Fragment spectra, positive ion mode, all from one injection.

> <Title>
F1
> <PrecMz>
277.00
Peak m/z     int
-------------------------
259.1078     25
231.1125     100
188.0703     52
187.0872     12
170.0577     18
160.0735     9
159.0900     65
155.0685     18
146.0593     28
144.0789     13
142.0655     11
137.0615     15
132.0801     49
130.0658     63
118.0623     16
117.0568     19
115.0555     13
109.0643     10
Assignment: Likely inorganic or metal-containing ion. A better scan would help confirm this. It comes off at 416 s.

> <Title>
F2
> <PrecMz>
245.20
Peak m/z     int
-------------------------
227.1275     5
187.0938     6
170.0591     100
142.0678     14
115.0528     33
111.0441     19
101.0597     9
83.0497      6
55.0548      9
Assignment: Likely inorganic or metal-containing ion. A better scan would help confirm this. The spectrum may be mixed. It comes off at 417 s.

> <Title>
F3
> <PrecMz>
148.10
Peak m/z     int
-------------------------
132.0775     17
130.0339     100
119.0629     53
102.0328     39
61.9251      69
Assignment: Likely inorganic or metal-containing ion. A better scan would help confirm this. It comes off at 415 s.

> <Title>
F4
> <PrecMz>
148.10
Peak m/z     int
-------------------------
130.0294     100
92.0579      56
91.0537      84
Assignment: Likely inorganic or metal-containing ion. A better scan would help confirm this. It comes off at 418 s.

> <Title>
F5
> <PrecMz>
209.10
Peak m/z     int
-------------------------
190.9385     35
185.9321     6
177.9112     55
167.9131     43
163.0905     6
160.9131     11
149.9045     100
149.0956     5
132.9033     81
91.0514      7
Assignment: Likely inorganic or metal-containing ion. It comes off at 419 s.

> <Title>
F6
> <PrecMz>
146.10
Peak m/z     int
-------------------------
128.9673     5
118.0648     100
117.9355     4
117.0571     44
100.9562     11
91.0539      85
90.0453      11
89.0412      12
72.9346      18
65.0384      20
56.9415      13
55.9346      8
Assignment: Likely inorganic or metal-containing ion. A better scan would help confirm this. It comes off at 418 s.

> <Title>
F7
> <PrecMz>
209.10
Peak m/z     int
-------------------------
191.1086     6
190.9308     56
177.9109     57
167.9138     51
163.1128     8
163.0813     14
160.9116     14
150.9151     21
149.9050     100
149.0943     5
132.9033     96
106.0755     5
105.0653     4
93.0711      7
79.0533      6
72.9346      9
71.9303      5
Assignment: Likely inorganic or metal-containing ion. The spectrum may be mixed. It comes off at 417 s.

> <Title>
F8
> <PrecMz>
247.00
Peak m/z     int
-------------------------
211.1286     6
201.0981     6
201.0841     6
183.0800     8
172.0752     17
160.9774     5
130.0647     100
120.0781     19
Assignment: Not annotated. It comes off at 419 s.

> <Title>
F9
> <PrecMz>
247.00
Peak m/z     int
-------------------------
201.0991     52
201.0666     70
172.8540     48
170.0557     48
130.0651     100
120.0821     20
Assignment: No confident match or formula. It comes off at 417 s.

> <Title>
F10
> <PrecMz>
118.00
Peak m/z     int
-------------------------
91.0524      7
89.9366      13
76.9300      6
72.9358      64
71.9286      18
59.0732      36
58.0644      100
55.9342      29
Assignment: Likely inorganic or metal-containing ion. It comes off at 419 s.

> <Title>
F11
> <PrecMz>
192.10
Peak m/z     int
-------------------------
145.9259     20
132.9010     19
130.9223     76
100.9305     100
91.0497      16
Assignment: Likely inorganic or metal-containing ion. A better scan would help confirm this. It comes off at 418 s.

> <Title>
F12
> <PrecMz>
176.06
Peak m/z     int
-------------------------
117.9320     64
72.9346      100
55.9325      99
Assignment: Likely inorganic or metal-containing ion. A better scan would help confirm this. It comes off at 417 s.

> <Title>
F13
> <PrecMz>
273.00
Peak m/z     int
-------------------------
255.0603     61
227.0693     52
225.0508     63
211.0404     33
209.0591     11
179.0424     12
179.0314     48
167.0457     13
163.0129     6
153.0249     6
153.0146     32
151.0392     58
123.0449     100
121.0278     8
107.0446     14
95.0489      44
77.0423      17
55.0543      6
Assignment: Fragments with one fitting formula: 55.0543 C4H7+. It comes off at 417 s.

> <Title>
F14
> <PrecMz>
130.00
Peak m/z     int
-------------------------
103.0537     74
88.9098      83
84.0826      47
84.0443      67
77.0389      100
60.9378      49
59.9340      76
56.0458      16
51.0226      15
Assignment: Likely inorganic or metal-containing ion. It comes off at 416 s.

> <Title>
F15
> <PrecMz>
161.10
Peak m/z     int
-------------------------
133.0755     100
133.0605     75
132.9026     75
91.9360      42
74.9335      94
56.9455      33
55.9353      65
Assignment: Likely inorganic or metal-containing ion. A better scan would help confirm this. It comes off at 416 s.

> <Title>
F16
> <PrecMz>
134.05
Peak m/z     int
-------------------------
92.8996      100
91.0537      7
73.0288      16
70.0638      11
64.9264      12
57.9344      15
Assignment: Likely inorganic or metal-containing ion. A better scan would help confirm this. It comes off at 418 s.

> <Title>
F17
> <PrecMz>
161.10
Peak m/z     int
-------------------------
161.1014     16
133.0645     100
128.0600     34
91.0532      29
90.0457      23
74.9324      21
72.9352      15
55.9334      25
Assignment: Likely inorganic or metal-containing ion. A better scan would help confirm this. It comes off at 418 s.

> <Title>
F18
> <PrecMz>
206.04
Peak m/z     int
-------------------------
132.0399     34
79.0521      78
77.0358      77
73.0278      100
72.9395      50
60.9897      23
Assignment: Likely inorganic or metal-containing ion. A better scan would help confirm this. It comes off at 418 s.

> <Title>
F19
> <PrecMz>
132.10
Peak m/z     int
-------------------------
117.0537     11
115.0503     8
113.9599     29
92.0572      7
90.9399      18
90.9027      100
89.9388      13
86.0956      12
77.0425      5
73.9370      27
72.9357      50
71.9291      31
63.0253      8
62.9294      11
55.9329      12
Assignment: Unassigned. It comes off at 416 s.

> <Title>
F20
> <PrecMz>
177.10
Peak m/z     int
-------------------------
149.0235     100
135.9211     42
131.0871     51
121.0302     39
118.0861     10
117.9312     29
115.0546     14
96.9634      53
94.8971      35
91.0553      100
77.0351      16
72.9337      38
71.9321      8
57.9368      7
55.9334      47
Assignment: Fragments with one fitting formula: 118.0861 C5H12NO2+. It comes off at 418 s.

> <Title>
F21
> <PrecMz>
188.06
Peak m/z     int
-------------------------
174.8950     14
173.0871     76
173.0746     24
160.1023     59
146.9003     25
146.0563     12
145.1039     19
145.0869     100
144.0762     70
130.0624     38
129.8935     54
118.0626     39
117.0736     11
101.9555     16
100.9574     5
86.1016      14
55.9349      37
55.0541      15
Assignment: Likely inorganic or metal-containing ion. A better scan would help confirm this. It comes off at 417 s.

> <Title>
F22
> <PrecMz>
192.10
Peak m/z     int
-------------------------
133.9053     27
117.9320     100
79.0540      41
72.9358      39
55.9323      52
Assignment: Likely inorganic or metal-containing ion. A better scan would help confirm this. The spectrum may be mixed. It comes off at 415 s.

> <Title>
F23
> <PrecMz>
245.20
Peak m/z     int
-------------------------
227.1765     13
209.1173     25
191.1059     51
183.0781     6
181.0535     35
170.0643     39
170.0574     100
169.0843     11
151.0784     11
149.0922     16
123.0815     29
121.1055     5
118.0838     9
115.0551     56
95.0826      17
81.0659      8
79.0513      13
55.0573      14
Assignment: Likely inorganic or metal-containing ion. A better scan would help confirm this. It comes off at 419 s.

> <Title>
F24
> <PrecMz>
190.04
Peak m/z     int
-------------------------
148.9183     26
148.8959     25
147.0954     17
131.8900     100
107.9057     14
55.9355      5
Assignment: Likely inorganic or metal-containing ion. A better scan would help confirm this. It comes off at 418 s.

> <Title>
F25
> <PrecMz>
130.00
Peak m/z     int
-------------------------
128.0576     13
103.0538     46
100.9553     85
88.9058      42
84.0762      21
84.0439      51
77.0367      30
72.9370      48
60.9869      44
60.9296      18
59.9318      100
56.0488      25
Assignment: Likely inorganic or metal-containing ion. It comes off at 419 s.

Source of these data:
Organism: Mus musculus
MS platform: ABI Sciex 5600 TripleTOF
Genotype: Ahr heterozygous (Ahr+/-)
Treatment: none (chow diet)
Material: serum
Sample: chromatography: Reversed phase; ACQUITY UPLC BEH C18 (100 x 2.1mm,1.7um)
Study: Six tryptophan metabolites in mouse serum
